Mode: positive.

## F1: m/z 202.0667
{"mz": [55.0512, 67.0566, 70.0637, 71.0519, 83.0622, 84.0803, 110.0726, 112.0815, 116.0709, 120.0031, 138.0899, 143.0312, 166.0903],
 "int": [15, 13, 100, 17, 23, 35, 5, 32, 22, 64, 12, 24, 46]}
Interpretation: Neutral losses: HCl to 166.0903. Small ions: 116.0709 C5H10NO2+, 70.0637 C4H8N+. Observed at 5.8 min.

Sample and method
Study design: Metabolites in vinegar were profiled by UPLC-QTOF-MS.
Preparation in this study: UPLC-QTOF-MS of vinegar, positive mode.
Sample: run type: pooled QC; method: positive mode UPLC-QTOF
Dataset: Analysis of metabolites in vinegar using UPLC-Qtof-MS
